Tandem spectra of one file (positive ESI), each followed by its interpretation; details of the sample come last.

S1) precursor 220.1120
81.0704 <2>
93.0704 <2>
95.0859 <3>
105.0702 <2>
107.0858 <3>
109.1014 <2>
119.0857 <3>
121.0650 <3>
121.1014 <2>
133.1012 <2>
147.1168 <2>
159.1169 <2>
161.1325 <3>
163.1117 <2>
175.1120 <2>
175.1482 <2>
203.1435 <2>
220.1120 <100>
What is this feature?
Tentative composition C16H14N+. Observed at 5.0 min.

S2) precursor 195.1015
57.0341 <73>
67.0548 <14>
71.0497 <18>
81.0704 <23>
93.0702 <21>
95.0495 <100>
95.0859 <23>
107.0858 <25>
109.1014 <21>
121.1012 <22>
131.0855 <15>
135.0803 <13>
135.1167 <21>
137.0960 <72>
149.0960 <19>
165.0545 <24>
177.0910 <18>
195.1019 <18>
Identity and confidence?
C11H15O3+; most likely C11H14O3 as [M+H]+. No structure assigned. Observed at 4.8 min.
Assigned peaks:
  57.0341 C3H5O+ (C8H10O2 lost)
  67.0548 C5H7+ (C6H8O3 lost)
  71.0497 C4H7O+ (C7H8O2 lost)
  81.0704 C6H9+ (C5H6O3 lost)
  93.0702 C7H9+ (C4H6O3 lost)
  95.0495 C6H7O+ (C5H8O2 lost)
  95.0859 C7H11+ (C4H4O3 lost)
  107.0858 C8H11+ (C3H4O3 lost)
  109.1014 C8H13+ (C3H2O3 lost)
  135.0803 C9H11O+ (C2H4O2 lost)
  137.0960 C9H13O+ (C2H2O2 lost)
  149.0960 C10H13O+ (CH2O2 lost)
  165.0545 C9H9O3+ (C2H6 lost)
  177.0910 C11H13O2+ (H2O lost)
  195.1019 C11H15O3+ precursor

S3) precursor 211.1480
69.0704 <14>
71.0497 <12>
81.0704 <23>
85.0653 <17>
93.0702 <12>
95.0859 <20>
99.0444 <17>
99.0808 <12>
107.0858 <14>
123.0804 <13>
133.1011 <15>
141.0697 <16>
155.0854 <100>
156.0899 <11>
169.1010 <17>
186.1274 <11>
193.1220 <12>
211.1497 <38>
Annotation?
Tentative composition C16H19+. Observed at 4.8 min.
Assigned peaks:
  69.0704 C5H9+ (C11H10 lost)
  81.0704 C6H9+ (C10H10 lost)
  93.0702 C7H9+ (C9H10 lost)
  95.0859 C7H11+ (C9H8 lost)
  107.0858 C8H11+ (C8H8 lost)
  141.0697 C11H9+ (C5H10 lost)
  155.0854 C12H11+ (C4H8 lost)
  169.1010 C13H13+ (C3H6 lost)
  211.1497 C16H19+ precursor

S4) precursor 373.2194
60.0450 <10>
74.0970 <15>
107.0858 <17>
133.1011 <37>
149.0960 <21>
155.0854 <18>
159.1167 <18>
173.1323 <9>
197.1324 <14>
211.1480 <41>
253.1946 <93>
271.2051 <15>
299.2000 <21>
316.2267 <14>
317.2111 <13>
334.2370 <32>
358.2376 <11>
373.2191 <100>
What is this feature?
Tentative composition C15H29N6O5+. Another ion of the same compound would help confirm this. Observed at 4.8 min.

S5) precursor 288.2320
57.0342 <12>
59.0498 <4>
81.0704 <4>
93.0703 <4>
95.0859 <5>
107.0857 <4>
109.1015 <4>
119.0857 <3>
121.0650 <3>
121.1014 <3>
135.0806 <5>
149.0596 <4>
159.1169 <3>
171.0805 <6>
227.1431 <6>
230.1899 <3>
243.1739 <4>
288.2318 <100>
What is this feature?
Tentative composition C19H30NO+. Observed at 4.9 min.
Assigned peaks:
  57.0342 C3H5O+
  59.0498 C3H7O+
  81.0704 C6H9+
  93.0703 C7H9+ (C12H21NO lost)
  95.0859 C7H11+ (C12H19NO lost)
  107.0857 C8H11+ (C11H19NO lost)
  109.1015 C8H13+ (C11H17NO lost)
  119.0857 C9H11+ (C10H19NO lost)
  121.0650 C8H9O+ (C11H21N lost)
  135.0806 C9H11O+ (C10H19N lost)
  230.1899 C16H24N+ (C3H6O lost)
  243.1739 C17H23O+ (C2H7N lost)
  288.2318 C19H30NO+ precursor
Candidates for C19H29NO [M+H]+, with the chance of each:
  0.14 CC12CCC3C(CC=C4CC(N)CCC43C)C1CC=C2O
  0.09 CC12CCC3C(CC=C4CC(N)CCC43C)C1CCC2=O
  0.07 CC12CCC3C(CCC4=CC(O)CCC43C)C1CC=C2N
  0.70 not listed

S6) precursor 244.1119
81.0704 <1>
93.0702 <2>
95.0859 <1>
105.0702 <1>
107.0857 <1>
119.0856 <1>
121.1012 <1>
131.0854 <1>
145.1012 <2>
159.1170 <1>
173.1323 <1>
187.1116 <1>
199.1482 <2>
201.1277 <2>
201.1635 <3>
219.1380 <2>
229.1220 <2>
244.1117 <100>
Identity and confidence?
Fragments with one fitting formula: 119.0856 C9H11+, 107.0857 C8H11+, 105.0702 C8H9+, 95.0859 C7H11+, 93.0702 C7H9+, 81.0704 C6H9+. Observed at 4.8 min.

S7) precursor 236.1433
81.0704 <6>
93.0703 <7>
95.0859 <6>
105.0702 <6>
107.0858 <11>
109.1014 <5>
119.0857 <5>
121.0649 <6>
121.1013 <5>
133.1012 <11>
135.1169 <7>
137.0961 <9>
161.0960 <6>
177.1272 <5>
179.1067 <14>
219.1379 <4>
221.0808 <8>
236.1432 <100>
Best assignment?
Tentative composition C17H18N+. Observed at 5.0 min.

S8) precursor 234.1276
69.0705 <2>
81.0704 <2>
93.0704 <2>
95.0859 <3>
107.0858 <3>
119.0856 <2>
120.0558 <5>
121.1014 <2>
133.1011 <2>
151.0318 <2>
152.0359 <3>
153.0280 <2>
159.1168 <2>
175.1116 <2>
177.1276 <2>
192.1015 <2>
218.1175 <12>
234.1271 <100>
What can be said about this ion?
Fragments with one fitting formula: 107.0858 C8H11+, 95.0859 C7H11+, 93.0704 C7H9+, 81.0704 C6H9+. Observed at 4.8 min.

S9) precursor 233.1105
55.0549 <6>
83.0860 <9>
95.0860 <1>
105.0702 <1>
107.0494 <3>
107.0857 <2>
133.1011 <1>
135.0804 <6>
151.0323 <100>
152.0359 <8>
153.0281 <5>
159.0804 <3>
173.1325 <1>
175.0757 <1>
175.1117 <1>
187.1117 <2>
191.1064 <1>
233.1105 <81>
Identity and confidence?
Tentatively N-Cyclohexyl-1,3-benzothiazol-2-amine, c1ccc2sc(NC3CCCCC3)nc2c1 or a related isomer (C13H16N2S, [M+H]+). Observed at 4.8 min.
Assigned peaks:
  55.0549 C4H7+ (C9H10N2S lost)
  83.0860 C6H11+ (C7H6N2S lost)
  151.0323 C7H7N2S+ (C6H10 lost)
  233.1105 C13H17N2S+ precursor
Candidates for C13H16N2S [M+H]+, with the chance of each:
  0.33 N-Cyclohexyl-1,3-benzothiazol-2-amine, c1ccc2sc(NC3CCCCC3)nc2c1
  0.03 3-cyclohexyl-1H-benzimidazole-2-thione, S=c1[nH]c2ccccc2n1C1CCCCC1
  0.64 not listed

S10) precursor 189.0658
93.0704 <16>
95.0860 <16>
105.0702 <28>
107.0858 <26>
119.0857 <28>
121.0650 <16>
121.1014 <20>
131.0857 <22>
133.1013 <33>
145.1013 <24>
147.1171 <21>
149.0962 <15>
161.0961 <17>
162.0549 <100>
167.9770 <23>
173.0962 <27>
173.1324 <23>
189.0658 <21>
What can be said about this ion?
Tentative composition C10H9N2O2+. Much of the strong signal is not assigned to this ion. Observed at 5.0 min.

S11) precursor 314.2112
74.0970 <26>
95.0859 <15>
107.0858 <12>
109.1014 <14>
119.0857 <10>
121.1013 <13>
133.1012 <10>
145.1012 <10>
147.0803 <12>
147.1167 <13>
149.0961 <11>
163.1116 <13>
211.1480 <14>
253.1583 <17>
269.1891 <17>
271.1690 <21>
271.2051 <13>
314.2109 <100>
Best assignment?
Tentative composition C20H28NO2+. Observed at 4.9 min.
Assigned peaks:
  74.0970 C4H12N+
  95.0859 C7H11+
  107.0858 C8H11+
  109.1014 C8H13+
  119.0857 C9H11+ (C11H17NO2 lost)
  147.0803 C10H11O+ (C10H17NO lost)
  149.0961 C10H13O+ (C10H15NO lost)
  163.1116 C11H15O+ (C9H13NO lost)
  211.1480 C16H19+ (C4H9NO2 lost)
  253.1583 C18H21O+ (C2H7NO lost)
  271.1690 C18H23O2+ (C2H5N lost)
  271.2051 C19H27O+ (HNCO lost)
  314.2109 C20H28NO2+ precursor

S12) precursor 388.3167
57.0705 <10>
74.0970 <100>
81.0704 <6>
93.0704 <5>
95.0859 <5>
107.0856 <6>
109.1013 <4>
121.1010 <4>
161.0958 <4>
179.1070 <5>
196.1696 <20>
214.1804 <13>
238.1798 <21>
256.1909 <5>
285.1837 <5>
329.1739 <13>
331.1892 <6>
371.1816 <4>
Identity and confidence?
Fragments with one fitting formula: 107.0856 C8H11+, 95.0859 C7H11+, 81.0704 C6H9+, 74.0970 C4H12N+. Observed at 4.8 min.

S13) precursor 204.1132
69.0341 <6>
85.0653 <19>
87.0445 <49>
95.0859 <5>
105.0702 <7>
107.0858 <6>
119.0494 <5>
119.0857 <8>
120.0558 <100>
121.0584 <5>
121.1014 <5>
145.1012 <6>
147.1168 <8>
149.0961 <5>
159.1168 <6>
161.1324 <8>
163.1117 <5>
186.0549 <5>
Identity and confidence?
Tentative composition C11H14N3O+. Observed at 4.9 min.
Assigned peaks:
  69.0341 C4H5O+ (C7H9N3 lost)
  85.0653 C5H9O+ (C6H5N3 lost)
  95.0859 C7H11+ (C4H3N3O lost)
  105.0702 C8H9+ (C3H5N3O lost)
  107.0858 C8H11+ (C3H3N3O lost)
  119.0494 C8H7O+ (C3H7N3 lost)
  119.0857 C9H11+ (C2H3N3O lost)
  120.0558 C6H6N3+ (C5H8O lost)
  149.0961 C10H13O+ (CHN3 lost)

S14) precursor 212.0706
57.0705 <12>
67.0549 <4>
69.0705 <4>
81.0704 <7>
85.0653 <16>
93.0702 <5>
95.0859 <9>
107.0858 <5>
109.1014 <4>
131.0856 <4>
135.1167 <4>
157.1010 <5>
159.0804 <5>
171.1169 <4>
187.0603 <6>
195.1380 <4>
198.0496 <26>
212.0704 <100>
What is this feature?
Fragments with one fitting formula: 85.0653 C5H9O+, 81.0704 C6H9+. Observed at 5.0 min.

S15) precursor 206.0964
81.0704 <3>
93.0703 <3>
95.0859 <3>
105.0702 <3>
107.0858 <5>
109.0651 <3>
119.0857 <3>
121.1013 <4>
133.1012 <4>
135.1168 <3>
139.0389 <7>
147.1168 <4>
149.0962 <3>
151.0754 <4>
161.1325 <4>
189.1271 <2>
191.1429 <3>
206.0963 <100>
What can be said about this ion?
Fragments with one fitting formula: 95.0859 C7H11+, 81.0704 C6H9+. Observed at 5.1 min.

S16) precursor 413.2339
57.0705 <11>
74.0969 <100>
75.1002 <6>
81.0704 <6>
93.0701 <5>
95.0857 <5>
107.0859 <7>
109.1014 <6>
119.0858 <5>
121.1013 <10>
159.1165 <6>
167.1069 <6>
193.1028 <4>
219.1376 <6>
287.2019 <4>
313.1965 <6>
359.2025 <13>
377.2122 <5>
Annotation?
Neutral losses: 3 H2O to 359.2025. Fragments with one fitting formula: 167.1069 C10H15O2+, 109.1014 C8H13+, 107.0859 C8H11+, 93.0701 C7H9+, 81.0704 C6H9+, 74.0969 C4H12N+. Observed at 4.9 min.

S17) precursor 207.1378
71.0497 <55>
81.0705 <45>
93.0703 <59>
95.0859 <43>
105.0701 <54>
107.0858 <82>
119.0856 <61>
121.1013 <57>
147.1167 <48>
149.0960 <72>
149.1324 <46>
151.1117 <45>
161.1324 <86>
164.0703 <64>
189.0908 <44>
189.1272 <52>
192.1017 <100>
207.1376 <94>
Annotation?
Composition C13H19O2+; not identified further. Observed at 4.8 min.
Assigned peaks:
  71.0497 C4H7O+ (C9H12O lost)
  81.0705 C6H9+ (C7H10O2 lost)
  93.0703 C7H9+ (C6H10O2 lost)
  95.0859 C7H11+ (C6H8O2 lost)
  105.0701 C8H9+ (C5H10O2 lost)
  107.0858 C8H11+ (C5H8O2 lost)
  119.0856 C9H11+ (C4H8O2 lost)
  149.0960 C10H13O+ (C3H6O lost)
  149.1324 C11H17+ (C2H2O2 lost)
  151.1117 C10H15O+ (C3H4O lost)
  161.1324 C12H17+ (CH2O2 lost)
  189.1272 C13H17O+ (H2O lost)
  207.1376 C13H19O2+ precursor

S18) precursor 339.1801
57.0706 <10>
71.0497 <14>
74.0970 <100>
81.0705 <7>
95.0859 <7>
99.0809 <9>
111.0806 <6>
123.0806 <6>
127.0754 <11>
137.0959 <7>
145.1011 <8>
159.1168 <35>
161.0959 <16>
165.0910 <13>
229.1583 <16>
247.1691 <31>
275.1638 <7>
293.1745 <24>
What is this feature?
Tentative composition C18H27O6+. Observed at 5.0 min.
Assigned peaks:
  57.0706 C4H9+
  71.0497 C4H7O+
  81.0705 C6H9+
  95.0859 C7H11+
  99.0809 C6H11O+
  111.0806 C7H11O+
  123.0806 C8H11O+
  127.0754 C7H11O2+
  137.0959 C9H13O+
  161.0959 C11H13O+ (C7H14O5 lost)
  165.0910 C10H13O2+ (C8H14O4 lost)
  229.1583 C16H21O+ (C2H6O5 lost)
  247.1691 C16H23O2+ (C2H4O4 lost)
  275.1638 C17H23O3+ (CH2O2 + H2O lost)
  293.1745 C17H25O4+ (CH2O2 lost)

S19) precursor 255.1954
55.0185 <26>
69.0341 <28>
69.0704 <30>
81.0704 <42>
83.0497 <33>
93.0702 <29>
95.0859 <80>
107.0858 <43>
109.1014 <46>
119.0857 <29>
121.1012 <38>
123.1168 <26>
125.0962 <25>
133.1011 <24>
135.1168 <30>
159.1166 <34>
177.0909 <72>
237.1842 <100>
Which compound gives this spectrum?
C15H27O3+; most likely C15H26O3 as [M+H]+. No structure assigned. Observed at 4.9 min.
Assigned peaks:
  55.0185 C3H3O+
  69.0341 C4H5O+ (C11H22O2 lost)
  69.0704 C5H9+ (C10H18O3 lost)
  81.0704 C6H9+ (C9H18O3 lost)
  83.0497 C5H7O+ (C10H20O2 lost)
  93.0702 C7H9+ (C8H18O3 lost)
  95.0859 C7H11+ (C8H16O3 lost)
  107.0858 C8H11+ (C7H16O3 lost)
  109.1014 C8H13+ (C7H14O3 lost)
  119.0857 C9H11+ (C6H16O3 lost)
  123.1168 C9H15+ (C6H12O3 lost)
  125.0962 C8H13O+ (C7H14O2 lost)
  135.1168 C10H15+ (C5H12O3 lost)

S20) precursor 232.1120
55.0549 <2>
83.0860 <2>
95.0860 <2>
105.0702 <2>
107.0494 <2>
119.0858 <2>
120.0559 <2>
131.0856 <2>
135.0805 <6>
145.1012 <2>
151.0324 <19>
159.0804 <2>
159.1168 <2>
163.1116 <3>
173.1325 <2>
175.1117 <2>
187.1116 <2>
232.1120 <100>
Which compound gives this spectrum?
Fragments with one fitting formula: 105.0702 C8H9+, 95.0860 C7H11+, 83.0860 C6H11+. Observed at 4.8 min.

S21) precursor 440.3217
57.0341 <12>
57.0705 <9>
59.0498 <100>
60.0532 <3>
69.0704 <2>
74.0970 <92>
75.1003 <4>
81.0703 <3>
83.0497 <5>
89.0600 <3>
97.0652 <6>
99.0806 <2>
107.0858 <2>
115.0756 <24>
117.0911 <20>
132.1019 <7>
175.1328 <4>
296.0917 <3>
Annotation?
Tentative composition C21H46NO8+. Observed at 4.9 min.
Assigned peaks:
  57.0341 C3H5O+
  57.0705 C4H9+
  59.0498 C3H7O+
  83.0497 C5H7O+
  97.0652 C6H9O+
  115.0756 C6H11O2+
  117.0911 C6H13O2+
  175.1328 C9H19O3+

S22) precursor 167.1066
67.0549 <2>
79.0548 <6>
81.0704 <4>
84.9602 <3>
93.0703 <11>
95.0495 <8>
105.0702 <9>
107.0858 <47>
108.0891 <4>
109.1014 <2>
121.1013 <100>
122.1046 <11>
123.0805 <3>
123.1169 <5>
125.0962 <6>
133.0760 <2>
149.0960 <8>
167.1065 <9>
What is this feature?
Composition C10H15O2+; not identified further. This scan alone may not settle the call. Observed at 4.9 min.
Assigned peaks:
  79.0548 C6H7+ (C4H8O2 lost)
  81.0704 C6H9+ (C4H6O2 lost)
  93.0703 C7H9+ (C3H6O2 lost)
  95.0495 C6H7O+ (C4H8O lost)
  105.0702 C8H9+ (C2H6O2 lost)
  107.0858 C8H11+ (C2H4O2 lost)
  123.1169 C9H15+ (CO2 lost)
  125.0962 C8H13O+ (C2H2O lost)
  149.0960 C10H13O+ (H2O lost)
  167.1065 C10H15O2+ precursor

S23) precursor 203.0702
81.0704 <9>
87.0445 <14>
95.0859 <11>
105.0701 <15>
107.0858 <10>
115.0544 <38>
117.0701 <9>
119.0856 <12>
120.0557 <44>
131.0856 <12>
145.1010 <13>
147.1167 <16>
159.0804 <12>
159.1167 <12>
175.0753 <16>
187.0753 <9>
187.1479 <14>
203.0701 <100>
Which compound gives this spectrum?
Tentative composition C12H11O3+. Observed at 5.0 min.

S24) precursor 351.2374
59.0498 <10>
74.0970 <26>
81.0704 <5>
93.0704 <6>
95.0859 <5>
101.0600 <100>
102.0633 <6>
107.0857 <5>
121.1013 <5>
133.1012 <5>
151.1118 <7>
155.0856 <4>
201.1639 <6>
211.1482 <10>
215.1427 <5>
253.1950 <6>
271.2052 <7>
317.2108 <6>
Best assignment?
Fragments with one fitting formula: 151.1118 C10H15O+, 107.0857 C8H11+, 101.0600 C5H9O2+, 95.0859 C7H11+, 93.0704 C7H9+, 74.0970 C4H12N+. Observed at 4.8 min.

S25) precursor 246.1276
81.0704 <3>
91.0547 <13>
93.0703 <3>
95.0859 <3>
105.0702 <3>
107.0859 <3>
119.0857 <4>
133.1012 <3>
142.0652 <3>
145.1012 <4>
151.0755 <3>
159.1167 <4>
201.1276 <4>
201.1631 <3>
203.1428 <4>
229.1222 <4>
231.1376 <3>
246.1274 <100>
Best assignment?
Tentative composition C18H16N+. Observed at 5.1 min.

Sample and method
Source given for the study: environmental samples
MS platform: Q Exactive HF
Preparation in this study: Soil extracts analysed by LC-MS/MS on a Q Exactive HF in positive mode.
Setting: forest
Material: forest soil
Method: positive mode LC-MS/MS, Q Exactive HF
Dataset: Tuebingen Forest Soil Meta-Metabolome
